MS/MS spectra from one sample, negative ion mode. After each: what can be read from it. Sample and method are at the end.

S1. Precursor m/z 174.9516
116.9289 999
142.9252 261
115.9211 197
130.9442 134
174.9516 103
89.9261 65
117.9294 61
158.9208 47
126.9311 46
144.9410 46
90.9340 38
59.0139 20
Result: Likely inorganic or metal-containing ion. It comes off at 593 s. Energy setting: 40.

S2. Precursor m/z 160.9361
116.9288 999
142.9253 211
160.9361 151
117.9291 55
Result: Likely inorganic or metal-containing ion. It comes off at 593 s. Energy setting: 40.

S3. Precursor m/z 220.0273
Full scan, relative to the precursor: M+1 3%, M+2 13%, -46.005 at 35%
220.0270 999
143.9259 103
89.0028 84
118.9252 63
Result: Likely inorganic or metal-containing ion. It comes off at 595 s. Energy setting: 40.

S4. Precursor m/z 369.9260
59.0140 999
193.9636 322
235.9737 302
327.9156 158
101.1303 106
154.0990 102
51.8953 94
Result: Likely inorganic or metal-containing ion. It comes off at 594 s. Energy setting: 40.

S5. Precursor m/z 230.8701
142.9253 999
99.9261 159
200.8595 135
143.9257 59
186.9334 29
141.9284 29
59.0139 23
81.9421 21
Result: Likely inorganic or metal-containing ion. The spectrum may be mixed. It comes off at 595 s. Energy setting: 40.

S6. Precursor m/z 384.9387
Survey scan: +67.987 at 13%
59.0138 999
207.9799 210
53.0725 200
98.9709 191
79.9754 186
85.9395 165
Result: Likely inorganic or metal-containing ion. A better scan would help confirm this. It comes off at 593 s. Energy setting: 40.

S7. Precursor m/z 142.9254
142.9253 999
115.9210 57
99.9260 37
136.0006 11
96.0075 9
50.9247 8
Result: Likely inorganic or metal-containing ion. It comes off at 594 s. Energy setting: 40.

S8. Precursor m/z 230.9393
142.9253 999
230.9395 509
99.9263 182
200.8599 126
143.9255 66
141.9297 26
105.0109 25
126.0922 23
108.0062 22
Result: Likely inorganic or metal-containing ion. The spectrum may be mixed. It comes off at 594 s. Energy setting: 40.

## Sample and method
Organism or sample type: Mus musculus
Instrument: Thermo Q Exactive HF hybrid Orbitrap
Genotype: wild type
Strain: C57 (wild-type control for Shank3b)
Material: anterior cingulate cortex
This injection: sample source: Anterior Cingulate Cortex
Study: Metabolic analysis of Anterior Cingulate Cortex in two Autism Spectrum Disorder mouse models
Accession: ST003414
